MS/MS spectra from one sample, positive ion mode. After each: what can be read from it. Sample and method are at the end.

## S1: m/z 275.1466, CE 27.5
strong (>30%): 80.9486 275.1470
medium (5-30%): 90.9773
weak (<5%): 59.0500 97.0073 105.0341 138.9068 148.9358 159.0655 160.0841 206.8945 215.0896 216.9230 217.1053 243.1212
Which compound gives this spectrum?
Best ion formula, uncertain: C11H24NaO6+. This ion alone may not settle the call. The spectrum may be mixed. Elutes at 0.9 min.

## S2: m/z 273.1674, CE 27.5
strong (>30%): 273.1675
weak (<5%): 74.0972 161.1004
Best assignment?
Composition C12H26NaO5+; not identified further. This ion alone may not settle the call. Elutes at 0.9 min.

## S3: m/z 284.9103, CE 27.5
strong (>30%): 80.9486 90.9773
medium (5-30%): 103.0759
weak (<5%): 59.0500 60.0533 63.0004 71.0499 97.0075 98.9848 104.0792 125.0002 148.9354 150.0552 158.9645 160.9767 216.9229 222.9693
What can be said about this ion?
Reads as inorganic or metal-containing ion. Confidence 0.80. The spectrum may be mixed. Elutes at 0.9 min.

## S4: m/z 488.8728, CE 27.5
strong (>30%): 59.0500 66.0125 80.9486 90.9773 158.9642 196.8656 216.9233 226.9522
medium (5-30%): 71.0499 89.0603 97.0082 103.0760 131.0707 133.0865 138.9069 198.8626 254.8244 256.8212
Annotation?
Reads as inorganic or metal-containing ion. Confidence 0.80. The spectrum may be mixed. Elutes at 0.9 min.

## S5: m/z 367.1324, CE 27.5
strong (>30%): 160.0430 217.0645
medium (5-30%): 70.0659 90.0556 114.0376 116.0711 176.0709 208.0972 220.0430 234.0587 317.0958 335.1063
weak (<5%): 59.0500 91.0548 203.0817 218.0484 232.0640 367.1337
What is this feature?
[M+H]+ of C17H22N2O5S, probably COC(=O)C(NC(=O)Cc1ccccc1)C1NC(C(=O)O)C(C)(C)S1. Class: Carboxylic acids and derivatives. Confidence 0.72. Elutes at 0.9 min.
Possible structures for C17H22N2O5S [M+H]+ (probability): COC(=O)C(NC(=O)Cc1ccccc1)C1NC(C(=O)O)C(C)(C)S1: 0.72 | none of these: 0.28
Peak assignments: 70.0659 C4H8N+ | 90.0556 C3H8NO2+ | 91.0548 C7H7+ benzyl/tropylium | 114.0376 C5H8NS+ | 116.0711 C5H10NO2+ | 160.0430 C6H10NO2S+ | 176.0709 C10H10NO2+ | 208.0972 C11H14NO3+ | 220.0430 C11H10NO2S+ | 234.0587 C12H12NO2S+ | 317.0958 C16H17N2O3S+ | 335.1063 C16H19N2O4S+ | 367.1337 C17H23N2O5S+ (precursor)

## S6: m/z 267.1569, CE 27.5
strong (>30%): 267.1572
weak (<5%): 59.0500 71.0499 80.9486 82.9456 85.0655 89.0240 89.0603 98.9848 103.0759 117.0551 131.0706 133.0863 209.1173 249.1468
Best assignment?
Tentatively Brassylic acid, O=C(O)CCCCCCCCCCCC(=O)O or a related isomer (C13H24O4, [M+Na]+). Class: Fatty Acyls. Confidence 0.64. Elutes at 0.9 min.
Possible structures for C13H24O4 [M+Na]+ (probability): Brassylic acid, O=C(O)CCCCCCCCCCCC(=O)O: 0.64 | none of these: 0.36
Peak assignments: 59.0500 C3H7O+ | 71.0499 C4H7O+ | 85.0655 C5H9O+ | 89.0240 C3H5O3+ | 89.0603 C4H9O2+ | 103.0759 C5H11O2+ | 117.0551 C5H9O3+ | 131.0706 C6H11O3+ | 133.0863 C6H13O3+ | 249.1468 C13H22NaO3+ | 267.1572 C13H24NaO4+ (precursor)

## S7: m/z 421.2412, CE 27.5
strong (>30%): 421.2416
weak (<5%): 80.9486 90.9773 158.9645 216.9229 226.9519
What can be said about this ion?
Composition C18H38NaO9+; not identified further. This ion alone may not settle the call. Elutes at 0.9 min.

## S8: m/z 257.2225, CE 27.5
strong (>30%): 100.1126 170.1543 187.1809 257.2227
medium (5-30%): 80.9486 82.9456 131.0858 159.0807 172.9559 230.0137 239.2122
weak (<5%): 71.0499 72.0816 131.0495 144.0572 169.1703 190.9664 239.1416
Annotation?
Likely formula C14H28N2O2 ([M+H]+, ion C14H29N2O2+). Confidence 0.97. The spectrum may be mixed. Elutes at 0.9 min.
Possible structures for C14H28N2O2 [M+H]+ (probability): N-[6-(butanoylamino)hexyl]butanamide, CCCC(=O)NCCCCCCNC(=O)CCC: 0.30 | none of these: 0.70
Peak assignments: 100.1126 C6H14N+ | 131.0858 C10H11+ | 170.1543 C10H20NO+ | 187.1809 C10H23N2O+ | 239.2122 C14H27N2O+ | 257.2227 C14H29N2O2+ (precursor)

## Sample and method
Organism or sample type: Homo sapiens
Instrument: Thermo Q Exactive Orbitrap
Study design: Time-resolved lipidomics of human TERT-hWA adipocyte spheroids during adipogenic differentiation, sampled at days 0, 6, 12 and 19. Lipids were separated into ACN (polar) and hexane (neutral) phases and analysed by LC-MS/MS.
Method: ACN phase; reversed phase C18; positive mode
Extract: ACN phase
Strain: TERT-hWA
Treatment: adipogenic differentiation cocktail
Material: Adipocyte spheroids
Time: day 0
Project: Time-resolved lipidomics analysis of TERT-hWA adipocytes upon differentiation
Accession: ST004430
